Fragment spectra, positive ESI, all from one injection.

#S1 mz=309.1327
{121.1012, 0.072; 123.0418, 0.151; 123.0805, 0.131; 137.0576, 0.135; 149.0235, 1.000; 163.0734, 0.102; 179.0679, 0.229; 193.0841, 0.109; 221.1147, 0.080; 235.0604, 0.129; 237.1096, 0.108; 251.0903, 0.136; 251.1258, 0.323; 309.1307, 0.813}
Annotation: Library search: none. No formula scored well. Small ions: 121.1012 C9H13+. Retention 605 s.

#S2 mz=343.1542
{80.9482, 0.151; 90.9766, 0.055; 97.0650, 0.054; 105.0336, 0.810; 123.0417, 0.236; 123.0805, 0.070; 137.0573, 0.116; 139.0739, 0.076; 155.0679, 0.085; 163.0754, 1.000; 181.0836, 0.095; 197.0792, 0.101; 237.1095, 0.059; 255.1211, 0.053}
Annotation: [M+H]+ of C20H22O5; best candidate, uncertain: Di(propylene glycol) dibenzoate, CC(COCC(C)OC(=O)c1ccccc1)OC(=O)c1ccccc1. Retention 622 s.
Candidates for C20H22O5 [M+H]+, with the chance of each: Di(propylene glycol) dibenzoate, CC(COCC(C)OC(=O)c1ccccc1)OC(=O)c1ccccc1 (0.52); 3-(3-benzoyloxypropoxy)propyl benzoate, O=C(OCCCOCCCOC(=O)c1ccccc1)c1ccccc1 (0.08); 2-(2-benzoyloxypropoxy)propyl benzoate, CC(COC(=O)c1ccccc1)OCC(C)OC(=O)c1ccccc1 (0.05); not listed (0.35)
Peaks: 97.0650 = C6H9O+; 105.0336 = C7H5O+; 163.0754 = C10H11O2+

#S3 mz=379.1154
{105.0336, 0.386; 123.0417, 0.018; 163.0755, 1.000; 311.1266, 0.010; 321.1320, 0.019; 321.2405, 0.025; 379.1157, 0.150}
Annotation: Likely formula C20H20O6 ([M+Na]+, ion C20H20NaO6+). Class: Benzene and substituted derivatives. Retention 622 s.
Candidates for C20H20O6 [M+Na]+, with the chance of each: CC(COC(=O)C(C)OC(=O)c1ccccc1)OC(=O)c1ccccc1 (in silico) (0.06); CC(COC(=O)c1ccccc1)OC(=O)C(C)OC(=O)c1ccccc1 (in silico) (0.04); not listed (0.90)
Peaks: 105.0336 = C7H5O+; 163.0755 = C10H11O2+; 379.1157 = precursor

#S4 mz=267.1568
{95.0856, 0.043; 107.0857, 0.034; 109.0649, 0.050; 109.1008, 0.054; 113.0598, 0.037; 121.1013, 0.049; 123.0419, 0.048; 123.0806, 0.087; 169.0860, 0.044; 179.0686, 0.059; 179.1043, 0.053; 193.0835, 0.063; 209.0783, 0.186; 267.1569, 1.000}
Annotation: Ion formula probably C13H24NaO4+. The call may need more than this one scan. Retention 608 s.
Candidates for C13H24O4 [M+Na]+, with the chance of each: Brassylic acid, O=C(O)CCCCCCCCCCCC(=O)O (0.07); 12-methoxy-12-oxododecanoic acid, COC(=O)CCCCCCCCCCC(=O)O (0.03); not listed (0.90)
Peaks: 95.0856 = C7H11+; 107.0857 = C8H11+; 109.0649 = C7H9O+; 109.1008 = C8H13+; 113.0598 = C6H9O2+; 121.1013 = C9H13+; 169.0860 = C9H13O3+ loss of C4H11NaO; 179.0686 = C8H12NaO3+ loss of C5H12O; 179.1043 = C9H16NaO2+ loss of C4H8O2; 193.0835 = C9H14NaO3+ loss of C4H10O; 209.0783 = C9H14NaO4+ loss of C4H10; 267.1569 = precursor

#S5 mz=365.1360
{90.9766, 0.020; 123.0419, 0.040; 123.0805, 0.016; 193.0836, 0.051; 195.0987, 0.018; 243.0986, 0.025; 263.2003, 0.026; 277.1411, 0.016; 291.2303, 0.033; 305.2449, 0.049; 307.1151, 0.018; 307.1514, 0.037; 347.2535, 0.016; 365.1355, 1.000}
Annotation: Likely formula C20H22O5 ([M+Na]+, ion C20H22NaO5+). Retention 634 s.

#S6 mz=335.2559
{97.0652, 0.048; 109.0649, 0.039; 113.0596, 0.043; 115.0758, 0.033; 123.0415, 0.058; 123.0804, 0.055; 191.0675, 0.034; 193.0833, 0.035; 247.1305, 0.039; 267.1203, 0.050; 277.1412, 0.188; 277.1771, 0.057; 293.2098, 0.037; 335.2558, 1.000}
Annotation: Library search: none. No formula scored well. Neutral losses: C3H6 to 293.2098. Small ions: 115.0758 C6H11O2+, 113.0596 C6H9O2+, 109.0649 C7H9O+, 97.0652 C6H9O+. Retention 673 s.

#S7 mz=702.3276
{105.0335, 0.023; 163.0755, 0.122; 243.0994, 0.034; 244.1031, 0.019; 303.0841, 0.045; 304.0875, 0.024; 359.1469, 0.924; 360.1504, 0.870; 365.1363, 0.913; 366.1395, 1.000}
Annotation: Ion formula probably C40H48NO10+. Another ion of the same compound would help confirm this. Retention 629 s.
Peaks: 163.0755 = C10H11O2+; 360.1504 = C27H20O+•; 366.1395 = C14H24NO10+

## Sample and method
Species named by the depositors: Coral
Mass spectrometer: Q Exactive
Data set: Coral Organelles
Tags: Coral, non-targted metabolomics
Repository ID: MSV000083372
